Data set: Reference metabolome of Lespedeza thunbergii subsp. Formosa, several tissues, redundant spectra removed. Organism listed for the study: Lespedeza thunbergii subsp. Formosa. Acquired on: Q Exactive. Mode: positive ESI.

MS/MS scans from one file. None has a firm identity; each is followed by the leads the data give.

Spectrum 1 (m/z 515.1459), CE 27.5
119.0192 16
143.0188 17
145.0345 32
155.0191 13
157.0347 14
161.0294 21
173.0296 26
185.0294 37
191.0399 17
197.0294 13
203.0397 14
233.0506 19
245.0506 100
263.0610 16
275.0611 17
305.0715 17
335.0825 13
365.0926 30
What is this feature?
Losses from the precursor: C6H12O6 to 335.0825, C12H20O10 to 191.0399. Tentative formulas, best first: C23H28N2NaO8S+ (score 0.17, explains 96%). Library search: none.

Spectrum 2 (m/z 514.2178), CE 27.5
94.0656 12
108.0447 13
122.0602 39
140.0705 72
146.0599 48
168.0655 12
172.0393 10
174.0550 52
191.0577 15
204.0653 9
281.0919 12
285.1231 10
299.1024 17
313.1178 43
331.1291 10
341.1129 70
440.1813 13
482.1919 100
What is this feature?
Tentative composition C26H32N3O8+. Confidence 0.59.
Fragment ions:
94.0656 C6H8N+
108.0447 C6H6NO+
122.0602 C7H8NO+
140.0705 C7H10NO2+
146.0599 C9H8NO+
168.0655 C8H10NO3+
172.0393 C10H6NO2+
174.0550 C10H8NO2+
191.0577 C10H9NO3+•
204.0653 C11H10NO3+
281.0919 C16H13N2O3+
285.1231 C16H17N2O3+
299.1024 C16H15N2O4+
313.1178 C17H17N2O4+
331.1291 C17H19N2O5+
341.1129 C18H17N2O5+
440.1813 C23H26N3O6+ (loss of C3H6O2)
482.1919 C25H28N3O7+ (loss of CH4O)

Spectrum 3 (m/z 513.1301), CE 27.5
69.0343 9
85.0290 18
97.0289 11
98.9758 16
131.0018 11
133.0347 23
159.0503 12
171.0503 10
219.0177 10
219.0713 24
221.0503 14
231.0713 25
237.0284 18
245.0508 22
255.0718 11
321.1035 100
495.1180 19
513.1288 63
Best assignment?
Fragments with one fitting formula: 97.0289 C5H5O2+, 85.0290 C4H5O2+. Formula: undetermined. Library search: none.

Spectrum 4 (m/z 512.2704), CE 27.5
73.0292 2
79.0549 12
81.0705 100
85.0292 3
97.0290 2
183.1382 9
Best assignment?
Tentative composition C22H42NO12+. Confidence 0.71.
Fragment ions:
79.0549 C6H7+
81.0705 C6H9+
183.1382 C11H19O2+

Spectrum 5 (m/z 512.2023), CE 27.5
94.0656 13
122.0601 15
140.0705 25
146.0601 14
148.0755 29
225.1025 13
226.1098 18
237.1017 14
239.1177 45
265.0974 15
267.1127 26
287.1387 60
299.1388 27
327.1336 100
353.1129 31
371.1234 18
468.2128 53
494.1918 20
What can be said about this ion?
Losses from the precursor: H2O to 494.1918, CO2 to 468.2128. Tentative formulas, best first: C26H30N3O8+ (score 0.70, explains 96%). If right, neutral C26H29N3O8, [M+H]+. If C26H30N3O8+: main product ions: 494.1918 C26H28N3O7+, 468.2128 C25H30N3O6+, 371.1234 C19H19N2O6+, 353.1129 C19H17N2O5+, 327.1336 C18H19N2O4+, 299.1388 C17H19N2O3+, 287.1387 C16H19N2O3+, 267.1127 C16H15N2O2+, 265.0974 C16H13N2O2+, 239.1177 C15H15N2O+, 237.1017 C15H13N2O+, 225.1025 C14H13N2O+, 148.0755 C9H10NO+, 146.0601 C9H8NO+, 140.0705 C7H10NO2+, 122.0601 C7H8NO+, 94.0656 C6H8N+. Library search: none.

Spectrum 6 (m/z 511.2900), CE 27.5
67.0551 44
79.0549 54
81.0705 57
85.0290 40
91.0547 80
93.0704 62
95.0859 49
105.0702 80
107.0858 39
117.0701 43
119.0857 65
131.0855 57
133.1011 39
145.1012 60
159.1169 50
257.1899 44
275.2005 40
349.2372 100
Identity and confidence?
Tentative composition C27H43O9+. Confidence 0.81.
Fragment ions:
67.0551 C5H7+
79.0549 C6H7+
81.0705 C6H9+
85.0290 C4H5O2+
91.0547 C7H7+
93.0704 C7H9+
95.0859 C7H11+
105.0702 C8H9+
107.0858 C8H11+
117.0701 C9H9+
119.0857 C9H11+
131.0855 C10H11+
133.1011 C10H13+
145.1012 C11H13+
159.1169 C12H15+
257.1899 C18H25O+
275.2005 C18H27O2+
349.2372 C21H33O4+

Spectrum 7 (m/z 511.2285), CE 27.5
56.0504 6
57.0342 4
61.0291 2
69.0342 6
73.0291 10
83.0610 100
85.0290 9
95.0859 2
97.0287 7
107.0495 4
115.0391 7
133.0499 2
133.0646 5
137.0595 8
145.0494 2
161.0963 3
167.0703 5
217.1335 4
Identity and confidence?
Fragments with one fitting formula: 115.0391 C5H7O3+, 97.0287 C5H5O2+, 85.0290 C4H5O2+, 83.0610 C4H7N2+. Tentative formulas, best first: C24H35N2O10+ (score 0.40, explains 77%). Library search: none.

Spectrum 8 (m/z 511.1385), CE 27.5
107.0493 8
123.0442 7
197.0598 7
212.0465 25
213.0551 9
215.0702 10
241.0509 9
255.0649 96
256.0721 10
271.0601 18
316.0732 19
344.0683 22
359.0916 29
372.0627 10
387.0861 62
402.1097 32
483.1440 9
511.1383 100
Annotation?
Tentative composition C30H23O8+. Confidence 0.81.
Fragment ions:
107.0493 C7H7O+
123.0442 C7H7O2+
197.0598 C13H9O2+
212.0465 C13H8O3+•
213.0551 C13H9O3+
215.0702 C13H11O3+
241.0509 C14H9O4+
255.0649 C15H11O4+
271.0601 C15H11O5+
316.0732 C20H12O4+•
344.0683 C21H12O5+•
359.0916 C22H15O5+
387.0861 C23H15O6+
402.1097 C24H18O6+•
483.1440 C29H23O7+ (loss of CO)
511.1383 precursor
Possible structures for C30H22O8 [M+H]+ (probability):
O=C(C=Cc1ccc(O)cc1)c1cc2c(cc1O)OC(c1ccc(O)cc1)C2C(=O)c1ccc(O)c(O)c1 (14%)
none of these (86%)

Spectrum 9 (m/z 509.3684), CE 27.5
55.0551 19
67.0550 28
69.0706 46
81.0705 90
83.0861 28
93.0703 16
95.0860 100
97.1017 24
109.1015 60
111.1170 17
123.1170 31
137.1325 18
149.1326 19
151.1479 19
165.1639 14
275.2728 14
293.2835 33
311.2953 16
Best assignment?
Tentative composition C26H53O9+. Confidence 0.58.
Fragment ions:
55.0551 C4H7+
67.0550 C5H7+
69.0706 C5H9+
81.0705 C6H9+
83.0861 C6H11+
93.0703 C7H9+
95.0860 C7H11+
97.1017 C7H13+
109.1015 C8H13+
111.1170 C8H15+
123.1170 C9H15+
137.1325 C10H17+
149.1326 C11H17+
151.1479 C11H19+
165.1639 C12H21+
275.2728 C20H35+
311.2953 C20H39O2+

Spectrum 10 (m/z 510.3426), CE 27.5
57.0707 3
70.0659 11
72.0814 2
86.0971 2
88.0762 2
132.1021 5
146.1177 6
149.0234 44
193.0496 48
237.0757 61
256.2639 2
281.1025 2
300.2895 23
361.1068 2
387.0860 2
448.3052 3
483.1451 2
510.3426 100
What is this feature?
Tentative composition C28H48NO7+. Confidence 0.64.
Fragment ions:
57.0707 C4H9+
70.0659 C4H8N+
132.1021 C6H14NO2+
146.1177 C7H16NO2+
149.0234 C8H5O3+
193.0496 C10H9O4+
237.0757 C12H13O5+
300.2895 C18H38NO2+
448.3052 C26H42NO5+ (loss of C2H6O2)
510.3426 precursor
Possible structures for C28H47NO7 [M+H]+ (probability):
CCCCCCCCCCCCN(CCOCCO)CCOC(=O)c1ccc(C(=O)OCCO)cc1 (in silico) (17%)
none of these (83%)

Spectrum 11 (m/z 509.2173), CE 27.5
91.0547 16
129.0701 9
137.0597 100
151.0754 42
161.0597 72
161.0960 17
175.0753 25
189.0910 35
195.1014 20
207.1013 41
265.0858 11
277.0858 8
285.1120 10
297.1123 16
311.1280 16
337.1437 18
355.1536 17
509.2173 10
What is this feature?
Ion C29H33O8+, likely [M+H]+ of C29H32O8; structure open. Confidence 0.83.
Fragment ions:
91.0547 C7H7+
129.0701 C10H9+
137.0597 C8H9O2+
151.0754 C9H11O2+
161.0597 C10H9O2+
161.0960 C11H13O+
175.0753 C11H11O2+
189.0910 C12H13O2+
195.1014 C11H15O3+
207.1013 C12H15O3+
265.0858 C17H13O3+
277.0858 C18H13O3+
285.1120 C17H17O4+
297.1123 C18H17O4+
311.1280 C19H19O4+
337.1437 C21H21O4+
355.1536 C21H23O5+
509.2173 precursor

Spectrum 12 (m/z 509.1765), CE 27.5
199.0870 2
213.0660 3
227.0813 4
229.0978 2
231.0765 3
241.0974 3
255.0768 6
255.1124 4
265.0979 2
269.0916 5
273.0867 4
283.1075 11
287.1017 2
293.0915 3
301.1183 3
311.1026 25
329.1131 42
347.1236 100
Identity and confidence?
Ion C23H29N2O11+, likely [M+H]+ of C23H28N2O11; structure open. Confidence 0.76.
Fragment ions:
255.0768 C14H11N2O3+
269.0916 C15H13N2O3+
273.0867 C14H13N2O4+
283.1075 C16H15N2O3+
311.1026 C17H15N2O4+
329.1131 C17H17N2O5+
347.1236 C17H19N2O6+

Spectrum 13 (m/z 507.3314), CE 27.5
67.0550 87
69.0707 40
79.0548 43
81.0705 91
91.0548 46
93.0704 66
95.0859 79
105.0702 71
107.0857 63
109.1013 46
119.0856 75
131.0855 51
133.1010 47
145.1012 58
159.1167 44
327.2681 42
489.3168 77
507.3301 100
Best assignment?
Losses from the precursor: C6H12O6 to 327.2681. Fragments with one fitting formula: 159.1167 C12H15+, 145.1012 C11H13+, 133.1010 C10H13+, 131.0855 C10H11+, 119.0856 C9H11+, 109.1013 C8H13+, 107.0857 C8H11+, 105.0702 C8H9+, 95.0859 C7H11+, 93.0704 C7H9+, 91.0548 C7H7+, 81.0705 C6H9+, 79.0548 C6H7+. Formula: undetermined. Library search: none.

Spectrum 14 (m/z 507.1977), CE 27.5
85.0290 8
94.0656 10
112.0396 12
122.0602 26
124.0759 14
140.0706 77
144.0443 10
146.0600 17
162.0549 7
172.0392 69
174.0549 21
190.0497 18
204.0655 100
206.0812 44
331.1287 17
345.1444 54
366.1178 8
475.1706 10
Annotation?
Losses from the precursor: C6H10O5 to 345.1444. Fragments with one fitting formula: 140.0706 C7H10NO2+, 124.0759 C7H10NO+, 122.0602 C7H8NO+, 112.0396 C5H6NO2+, 94.0656 C6H8N+, 85.0290 C4H5O2+. Tentative formulas, best first: C24H31N2O10+ (score 0.25, explains 100%). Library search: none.

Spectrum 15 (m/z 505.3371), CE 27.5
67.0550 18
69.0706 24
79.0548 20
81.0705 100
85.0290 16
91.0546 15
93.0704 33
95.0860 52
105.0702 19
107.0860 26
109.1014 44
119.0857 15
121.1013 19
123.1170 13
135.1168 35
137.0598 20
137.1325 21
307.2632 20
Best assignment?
Tentative formulas, best first: C26H49O9+ (score 0.74, explains 87%). If right, neutral C26H48O9, [M+H]+. If C26H49O9+: assigned ions: 307.2632 C20H35O2+, 137.1325 C10H17+, 137.0598 C8H9O2+, 135.1168 C10H15+, 123.1170 C9H15+, 121.1013 C9H13+, 119.0857 C9H11+, 109.1014 C8H13+, 107.0860 C8H11+, 105.0702 C8H9+, 95.0860 C7H11+, 93.0704 C7H9+, 91.0546 C7H7+, 85.0290 C4H5O2+, 81.0705 C6H9+, 79.0548 C6H7+, 69.0706 C5H9+, 67.0550 C5H7+. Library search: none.

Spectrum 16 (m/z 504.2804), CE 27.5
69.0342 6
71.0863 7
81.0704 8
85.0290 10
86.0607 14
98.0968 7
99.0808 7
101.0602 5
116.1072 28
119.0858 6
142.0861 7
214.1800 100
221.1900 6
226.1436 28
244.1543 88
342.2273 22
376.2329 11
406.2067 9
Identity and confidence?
Tentative composition C24H42NO10+. Confidence 0.77.
Fragment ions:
69.0342 C4H5O+
71.0863 C5H11+
81.0704 C6H9+
85.0290 C4H5O2+
86.0607 C4H8NO+
98.0968 C6H12N+
99.0808 C6H11O+
101.0602 C5H9O2+
116.1072 C6H14NO+
119.0858 C9H11+
142.0861 C7H12NO2+
214.1800 C12H24NO2+
221.1900 C15H25O+
226.1436 C12H20NO3+
244.1543 C12H22NO4+
342.2273 C18H32NO5+
376.2329 C18H34NO7+
406.2067 C18H32NO9+ (loss of C6H10O)

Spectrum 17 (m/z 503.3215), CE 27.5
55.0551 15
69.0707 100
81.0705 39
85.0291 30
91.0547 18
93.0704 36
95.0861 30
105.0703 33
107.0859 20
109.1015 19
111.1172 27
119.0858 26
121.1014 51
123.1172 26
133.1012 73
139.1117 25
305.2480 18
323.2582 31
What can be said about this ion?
Losses from the precursor: C6H12O6 to 323.2582. Fragments with one fitting formula: 139.1117 C9H15O+, 133.1012 C10H13+, 123.1172 C9H15+, 121.1014 C9H13+, 119.0858 C9H11+, 111.1172 C8H15+, 109.1015 C8H13+, 107.0859 C8H11+, 105.0703 C8H9+, 95.0861 C7H11+, 93.0704 C7H9+, 91.0547 C7H7+, 85.0291 C4H5O2+, 81.0705 C6H9+. Formula: undetermined. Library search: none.

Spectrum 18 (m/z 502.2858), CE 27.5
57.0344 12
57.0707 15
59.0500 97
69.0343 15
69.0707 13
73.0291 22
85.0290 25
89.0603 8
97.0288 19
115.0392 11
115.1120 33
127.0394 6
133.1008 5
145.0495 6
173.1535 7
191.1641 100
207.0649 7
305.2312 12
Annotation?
Tentative composition C21H44NO12+. This spectrum alone may not be enough to confirm it. Confidence 0.52.
Fragment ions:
57.0344 C3H5O+
57.0707 C4H9+
59.0500 C3H7O+
69.0343 C4H5O+
69.0707 C5H9+
73.0291 C3H5O2+
85.0290 C4H5O2+
89.0603 C4H9O2+
97.0288 C5H5O2+
115.0392 C5H7O3+
115.1120 C7H15O+
127.0394 C6H7O3+
133.1008 C10H13+
145.0495 C6H9O4+
173.1535 C10H21O2+
191.1641 C10H23O3+
207.0649 C11H11O4+
Possible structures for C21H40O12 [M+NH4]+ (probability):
COC(=O)CCOCCOCCOCCOCCOCCOCCOCCOCC(=O)OC (19%)
COC(=O)COCCOCCOCCOCCOCCOCCOCCOCCOC(C)=O (6%)
CC(=O)OCCOCCOCCOCCOCCOCCOCCOCCOCCC(=O)O (3%)
none of these (72%)

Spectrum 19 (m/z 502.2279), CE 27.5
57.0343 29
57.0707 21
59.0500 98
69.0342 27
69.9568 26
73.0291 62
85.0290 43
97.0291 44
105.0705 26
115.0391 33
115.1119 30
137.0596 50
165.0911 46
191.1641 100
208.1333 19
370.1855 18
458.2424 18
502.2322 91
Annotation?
Losses from the precursor: C5H8O4 to 370.1855. Fragments with one fitting formula: 115.1119 C7H15O+, 115.0391 C5H7O3+, 105.0705 C8H9+, 97.0291 C5H5O2+, 85.0290 C4H5O2+. Formula: undetermined. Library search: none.

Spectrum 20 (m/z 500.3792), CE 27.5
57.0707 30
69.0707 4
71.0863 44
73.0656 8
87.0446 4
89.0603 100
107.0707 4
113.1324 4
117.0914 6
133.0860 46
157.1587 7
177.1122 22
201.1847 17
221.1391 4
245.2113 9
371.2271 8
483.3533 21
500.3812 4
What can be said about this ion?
[M+NH4]+ of C24H50O9; best candidate, uncertain: CCCCCCCCOCCOCCOCCOCCOCCOCCOCCOCCO. Likely class: Organooxygen compounds. Confidence 0.65.
Fragment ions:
57.0707 C4H9+
69.0707 C5H9+
71.0863 C5H11+
73.0656 C4H9O+
89.0603 C4H9O2+
107.0707 C4H11O3+
117.0914 C6H13O2+
133.0860 C6H13O3+
157.1587 C10H21O+
177.1122 C8H17O4+
201.1847 C12H25O2+
245.2113 C14H29O3+
371.2271 C16H35O9+
483.3533 C24H51O9+ (loss of NH3)
500.3812 precursor
Possible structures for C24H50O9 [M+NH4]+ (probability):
CCCCCCCCOCCOCCOCCOCCOCCOCCOCCOCCO (65%)
none of these (35%)

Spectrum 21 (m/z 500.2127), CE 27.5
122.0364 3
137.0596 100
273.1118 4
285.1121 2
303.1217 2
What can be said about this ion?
Tentatively COc1cc(C(CO)C(O)c2ccc(OC3OC(CO)C(O)C(O)C3O)c(OC)c2)ccc1O or a related isomer (C23H30O11, [M+NH4]+). Confidence 0.51.
Fragment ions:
137.0596 C8H9O2+
273.1118 C16H17O4+
Possible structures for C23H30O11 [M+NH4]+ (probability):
Hovetrichoside A, COc1cc(C(CO)C(OC2OC(CO)C(O)C(O)C2O)c2ccc(O)c(OC)c2)ccc1O (12%)
COc1cc(C(CO)C(O)c2ccc(OC3OC(CO)C(O)C(O)C3O)c(OC)c2)ccc1O (11%)
none of these (77%)

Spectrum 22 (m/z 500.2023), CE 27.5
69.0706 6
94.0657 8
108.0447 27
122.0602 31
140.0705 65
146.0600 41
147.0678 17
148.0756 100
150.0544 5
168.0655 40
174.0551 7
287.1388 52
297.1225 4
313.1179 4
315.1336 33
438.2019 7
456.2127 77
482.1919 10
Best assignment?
Losses from the precursor: CO2 to 456.2127. Tentative formulas, best first: C25H30N3O8+ (score 0.73, explains 90%). If right, neutral C25H29N3O8, [M+H]+. If C25H30N3O8+: main product ions: 482.1919 C25H28N3O7+, 456.2127 C24H30N3O6+, 438.2019 C24H28N3O5+, 315.1336 C17H19N2O4+, 313.1179 C17H17N2O4+, 287.1388 C16H19N2O3+, 174.0551 C10H8NO2+, 168.0655 C8H10NO3+, 150.0544 C8H8NO2+, 148.0756 C9H10NO+, 146.0600 C9H8NO+, 140.0705 C7H10NO2+, 122.0602 C7H8NO+, 108.0447 C6H6NO+, 94.0657 C6H8N+, 69.0706 C5H9+. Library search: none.

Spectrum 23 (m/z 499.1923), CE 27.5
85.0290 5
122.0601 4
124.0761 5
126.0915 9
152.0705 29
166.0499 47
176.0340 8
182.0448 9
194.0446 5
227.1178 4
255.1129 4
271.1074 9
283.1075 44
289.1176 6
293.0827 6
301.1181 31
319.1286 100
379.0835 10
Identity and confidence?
Ion C22H31N2O11+, likely [M+H]+ of C22H30N2O11; structure open. Confidence 0.83.
Fragment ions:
85.0290 C4H5O2+
122.0601 C7H8NO+
124.0761 C7H10NO+
126.0915 C7H12NO+
152.0705 C8H10NO2+
166.0499 C8H8NO3+
176.0340 C9H6NO3+
182.0448 C8H8NO4+
194.0446 C9H8NO4+
227.1178 C14H15N2O+
255.1129 C15H15N2O2+
271.1074 C15H15N2O3+
289.1176 C15H17N2O4+
293.0827 C6H17N2O11+
301.1181 C16H17N2O4+
319.1286 C16H19N2O5+

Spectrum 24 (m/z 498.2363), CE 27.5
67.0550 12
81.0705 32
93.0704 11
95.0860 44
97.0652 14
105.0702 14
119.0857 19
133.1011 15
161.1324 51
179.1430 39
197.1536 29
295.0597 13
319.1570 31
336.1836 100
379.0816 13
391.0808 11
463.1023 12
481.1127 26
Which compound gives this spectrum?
Losses from the precursor: C6H10O5 to 336.1836. Fragments with one fitting formula: 161.1324 C12H17+, 133.1011 C10H13+, 119.0857 C9H11+, 105.0702 C8H9+, 97.0652 C6H9O+, 95.0860 C7H11+, 93.0704 C7H9+, 81.0705 C6H9+. Tentative formulas, best first: C21H40NO10S+ (score 0.21, explains 76%). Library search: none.

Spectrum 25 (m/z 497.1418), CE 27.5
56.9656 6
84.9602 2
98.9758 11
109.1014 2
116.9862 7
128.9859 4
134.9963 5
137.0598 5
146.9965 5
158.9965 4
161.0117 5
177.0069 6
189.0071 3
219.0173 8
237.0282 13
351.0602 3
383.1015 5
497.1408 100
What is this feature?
Fragments with one fitting formula: 109.1014 C8H13+. Formula: undetermined. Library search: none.
